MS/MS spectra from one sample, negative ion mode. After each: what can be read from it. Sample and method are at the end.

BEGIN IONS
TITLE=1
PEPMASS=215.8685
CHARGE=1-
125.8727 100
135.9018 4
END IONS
Reads as inorganic or metal-containing ion. Retention 291 s. CE 20.

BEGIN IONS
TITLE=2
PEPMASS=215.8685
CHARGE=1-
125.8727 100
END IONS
Reads as inorganic or metal-containing ion. A better scan would help confirm this. Retention 285 s. CE 20.

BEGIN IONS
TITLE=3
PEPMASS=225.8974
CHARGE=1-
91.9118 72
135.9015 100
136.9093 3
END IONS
Reads as inorganic or metal-containing ion. Retention 295 s. CE 20.

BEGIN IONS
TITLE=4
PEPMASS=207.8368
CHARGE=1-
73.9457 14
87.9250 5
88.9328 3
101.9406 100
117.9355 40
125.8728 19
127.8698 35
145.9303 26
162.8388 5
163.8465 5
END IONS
Reads as inorganic or metal-containing ion. The spectrum may be mixed. Retention 291 s. CE 20.

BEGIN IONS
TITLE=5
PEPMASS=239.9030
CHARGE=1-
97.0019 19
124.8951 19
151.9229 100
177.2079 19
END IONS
Reads as inorganic or metal-containing ion. Retention 292 s. CE 20.

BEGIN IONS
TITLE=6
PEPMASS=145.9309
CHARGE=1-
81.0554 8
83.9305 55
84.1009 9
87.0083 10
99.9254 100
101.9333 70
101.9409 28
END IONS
Reads as inorganic or metal-containing ion. Retention 290 s. CE 20.

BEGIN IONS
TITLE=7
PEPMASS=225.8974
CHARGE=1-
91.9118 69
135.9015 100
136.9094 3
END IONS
Reads as inorganic or metal-containing ion. Retention 290 s. CE 20.

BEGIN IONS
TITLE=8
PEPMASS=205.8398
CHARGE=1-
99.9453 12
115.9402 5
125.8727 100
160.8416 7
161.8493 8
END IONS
Reads as inorganic or metal-containing ion. Retention 292 s. CE 20.

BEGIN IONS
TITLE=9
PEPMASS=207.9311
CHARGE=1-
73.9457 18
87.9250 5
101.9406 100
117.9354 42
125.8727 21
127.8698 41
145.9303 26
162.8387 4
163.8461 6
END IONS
Reads as inorganic or metal-containing ion. Retention 284 s. CE 20.

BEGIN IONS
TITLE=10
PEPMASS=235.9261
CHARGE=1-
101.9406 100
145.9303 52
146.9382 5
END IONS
Reads as inorganic or metal-containing ion. Retention 292 s. CE 20.

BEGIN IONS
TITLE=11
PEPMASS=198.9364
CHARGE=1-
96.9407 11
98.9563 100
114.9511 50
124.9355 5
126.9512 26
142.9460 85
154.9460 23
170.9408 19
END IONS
Reads as inorganic or metal-containing ion. Retention 294 s. CE 20.

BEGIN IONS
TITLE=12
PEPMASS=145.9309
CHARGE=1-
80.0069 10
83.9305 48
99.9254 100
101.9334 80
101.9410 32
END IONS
Reads as inorganic or metal-containing ion. Retention 286 s. CE 20.

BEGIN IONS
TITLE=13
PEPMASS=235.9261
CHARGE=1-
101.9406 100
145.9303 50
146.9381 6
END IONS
Reads as inorganic or metal-containing ion. Retention 288 s. CE 20.

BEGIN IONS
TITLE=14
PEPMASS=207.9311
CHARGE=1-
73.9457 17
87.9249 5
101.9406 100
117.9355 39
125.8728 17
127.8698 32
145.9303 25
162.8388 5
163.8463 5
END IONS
Reads as inorganic or metal-containing ion. Retention 294 s. CE 20.

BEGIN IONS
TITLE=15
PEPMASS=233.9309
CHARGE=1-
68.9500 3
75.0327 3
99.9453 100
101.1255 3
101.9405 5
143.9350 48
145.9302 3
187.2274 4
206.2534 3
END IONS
Reads as inorganic or metal-containing ion. Retention 289 s. CE 20.

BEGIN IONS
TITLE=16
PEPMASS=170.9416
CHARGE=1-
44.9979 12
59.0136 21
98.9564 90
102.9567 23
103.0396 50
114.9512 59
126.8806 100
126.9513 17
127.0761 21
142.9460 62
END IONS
Reads as inorganic or metal-containing ion. Retention 294 s. CE 20.

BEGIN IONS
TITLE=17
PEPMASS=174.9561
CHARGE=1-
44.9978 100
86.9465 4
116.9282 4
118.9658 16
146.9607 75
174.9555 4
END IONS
Reads as inorganic or metal-containing ion. Retention 293 s. CE 20.

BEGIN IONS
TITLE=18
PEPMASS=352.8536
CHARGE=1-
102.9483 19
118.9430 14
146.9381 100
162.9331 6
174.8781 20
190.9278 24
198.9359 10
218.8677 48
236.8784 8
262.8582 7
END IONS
Reads as inorganic or metal-containing ion. Retention 286 s. CE 20.

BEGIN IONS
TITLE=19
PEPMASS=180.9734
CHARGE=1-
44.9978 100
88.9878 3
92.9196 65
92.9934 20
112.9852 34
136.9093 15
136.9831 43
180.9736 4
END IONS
Reads as inorganic or metal-containing ion. Retention 287 s. CE 20.

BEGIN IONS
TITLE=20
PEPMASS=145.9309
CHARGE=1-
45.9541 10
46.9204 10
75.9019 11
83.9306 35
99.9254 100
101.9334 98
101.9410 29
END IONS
Reads as inorganic or metal-containing ion. Retention 295 s. CE 20.

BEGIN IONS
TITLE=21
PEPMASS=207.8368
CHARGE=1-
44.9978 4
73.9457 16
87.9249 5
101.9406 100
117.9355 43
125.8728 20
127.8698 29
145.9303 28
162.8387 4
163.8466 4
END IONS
Reads as inorganic or metal-containing ion. The spectrum may be mixed. Retention 296 s. CE 20.

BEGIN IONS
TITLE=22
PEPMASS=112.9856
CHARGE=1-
44.9978 80
68.9954 100 CF3- (CO2 lost)
END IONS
Likely Trifluoroacetic acid, O=C(O)C(F)(F)F (C2HF3O2, [M-H]-). Retention 287 s. CE 20.
Chance of each structure for C2HF3O2 [M-H]-: Trifluoroacetic acid, O=C(O)C(F)(F)F: 0.81; something else: 0.19

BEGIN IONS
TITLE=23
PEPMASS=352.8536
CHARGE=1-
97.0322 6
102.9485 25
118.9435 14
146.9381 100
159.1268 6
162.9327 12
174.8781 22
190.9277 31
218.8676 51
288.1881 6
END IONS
Reads as inorganic or metal-containing ion. Retention 293 s. CE 20.

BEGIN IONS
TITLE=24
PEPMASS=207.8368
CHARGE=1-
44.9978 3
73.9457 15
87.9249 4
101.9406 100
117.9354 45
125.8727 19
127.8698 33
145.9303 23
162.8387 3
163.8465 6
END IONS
Reads as inorganic or metal-containing ion. The spectrum may be mixed. Retention 287 s. CE 20.

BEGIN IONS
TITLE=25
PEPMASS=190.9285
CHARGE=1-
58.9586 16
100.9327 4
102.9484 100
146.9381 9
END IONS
Reads as inorganic or metal-containing ion. Retention 285 s. CE 20.

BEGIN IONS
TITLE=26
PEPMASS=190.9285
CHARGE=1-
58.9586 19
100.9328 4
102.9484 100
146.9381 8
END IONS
Reads as inorganic or metal-containing ion. Retention 290 s. CE 20.

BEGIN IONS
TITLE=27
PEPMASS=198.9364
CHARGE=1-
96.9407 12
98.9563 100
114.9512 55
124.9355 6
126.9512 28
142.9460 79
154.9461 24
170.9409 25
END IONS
Reads as inorganic or metal-containing ion. Retention 285 s. CE 20.

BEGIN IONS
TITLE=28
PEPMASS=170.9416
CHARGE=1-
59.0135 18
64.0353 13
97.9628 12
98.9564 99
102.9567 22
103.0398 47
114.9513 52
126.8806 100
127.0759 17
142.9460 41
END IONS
Reads as inorganic or metal-containing ion. Retention 288 s. CE 20.

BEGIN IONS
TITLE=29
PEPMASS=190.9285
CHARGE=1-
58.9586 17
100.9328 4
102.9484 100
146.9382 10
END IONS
Reads as inorganic or metal-containing ion. Retention 294 s. CE 20.

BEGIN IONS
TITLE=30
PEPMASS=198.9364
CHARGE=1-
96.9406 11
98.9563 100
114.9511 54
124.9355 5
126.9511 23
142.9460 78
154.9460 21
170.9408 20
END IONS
Reads as inorganic or metal-containing ion. Retention 289 s. CE 20.

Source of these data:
Species: Homo sapiens
Acquired on: Thermo Orbitrap Fusion Lumos Tribrid
Study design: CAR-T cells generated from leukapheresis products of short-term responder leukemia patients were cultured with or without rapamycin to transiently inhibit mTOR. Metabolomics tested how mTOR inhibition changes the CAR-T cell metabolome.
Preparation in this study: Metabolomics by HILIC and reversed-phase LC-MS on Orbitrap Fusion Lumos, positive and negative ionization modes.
Run details: method: reversed-phase negative mode; health: leukemia, short-term responder to CD19 CAR T therapy; material: CAR-T cells; treatment: untreated control
Data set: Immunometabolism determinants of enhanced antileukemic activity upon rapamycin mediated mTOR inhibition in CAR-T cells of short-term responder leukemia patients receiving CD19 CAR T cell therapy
